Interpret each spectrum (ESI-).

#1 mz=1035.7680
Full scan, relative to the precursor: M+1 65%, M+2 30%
strong (>30%): 279.233 [C18H31O2-] 1035.762 [C60H108O11P- precursor]
medium (5-30%): 112.985 281.247 [C18H33O2-] 283.264 [C18H35O2-] 301.212 305.248 [C20H33O2-] 307.265 [C20H35O2-] 483.486 690.619 852.582 902.530
weak (<5%): 84.031 307.748 316.019 442.966
Likely formula C60H109O11P ([M-H]-, ion C60H108O11P-). Retention time: 831 s. CE 25.
Structure candidates for C60H109O11P [M-H]-, most likely first: CCCCCC=CCC=CCCCCCCCC(=O)OC(CO)COP(=O)(O)OCC(COC(=O)CCCCCCCCCCCCCCCCC)OC(=O)CCCCCCCC=CCC=CCCCCC (0.30); CCCCCC=CCC=CCCCCCCCCCC(=O)OC(COC(=O)CCCCCCCC=CCC=CCCCCC)COP(=O)(O)OCC(CO)OC(=O)CCCCCCCCCCCCCCC (0.11); CCCCCC=CCC=CCCCCCCCCCC(=O)OC(COC(=O)CCCCCCCCCCCCCCC)COP(=O)(O)OCC(CO)OC(=O)CCCCCCCC=CCC=CCCCCC (0.09); other (0.50)

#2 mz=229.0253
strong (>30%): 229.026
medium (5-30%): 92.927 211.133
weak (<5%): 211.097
Likely inorganic or metal-containing ion. This scan alone may not settle the call. The spectrum may be mixed. Retention time: 831 s. CE 25.

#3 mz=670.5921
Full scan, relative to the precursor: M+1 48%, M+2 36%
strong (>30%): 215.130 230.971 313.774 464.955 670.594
Likely inorganic or metal-containing ion. Retention time: 834 s. CE 25.

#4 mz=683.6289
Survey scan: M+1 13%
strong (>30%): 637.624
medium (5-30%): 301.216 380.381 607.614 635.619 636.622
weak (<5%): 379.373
Likely inorganic or metal-containing ion. Retention time: 835 s. CE 25.

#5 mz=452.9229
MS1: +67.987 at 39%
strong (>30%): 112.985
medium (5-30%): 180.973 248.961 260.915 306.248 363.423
Likely inorganic or metal-containing ion. Retention time: 835 s. CE 25.

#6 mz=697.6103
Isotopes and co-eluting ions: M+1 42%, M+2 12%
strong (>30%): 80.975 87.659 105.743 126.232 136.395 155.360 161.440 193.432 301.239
Likely inorganic or metal-containing ion. This scan alone may not settle the call. Retention time: 838 s. CE 25.

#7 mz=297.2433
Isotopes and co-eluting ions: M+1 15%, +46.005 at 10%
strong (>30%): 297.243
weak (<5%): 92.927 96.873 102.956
Best ion formula, uncertain: C18H33O3-. This scan alone may not settle the call. Retention time: 841 s. CE 25.

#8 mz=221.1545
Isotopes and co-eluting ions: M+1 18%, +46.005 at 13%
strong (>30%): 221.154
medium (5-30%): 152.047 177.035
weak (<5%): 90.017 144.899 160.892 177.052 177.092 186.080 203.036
Ion formula C14H21O2-; adduct and structure open. Possibly formed in the source. Retention time: 841 s. CE 25.

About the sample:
Organism or sample type: Mus musculus
MS platform: Thermo Q Exactive Plus Orbitrap
Study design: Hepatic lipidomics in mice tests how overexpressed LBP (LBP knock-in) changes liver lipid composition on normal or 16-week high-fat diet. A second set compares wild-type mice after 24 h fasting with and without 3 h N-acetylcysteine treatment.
Run details: method: negative mode, reversed phase C18; genotype: wild type; treatment: 24 h fasting, no NAC; material: liver; chromatography: Reversed phase; ACQUITY UPLC CSH C18 (100 x 2.1mm,1.7um)
Title: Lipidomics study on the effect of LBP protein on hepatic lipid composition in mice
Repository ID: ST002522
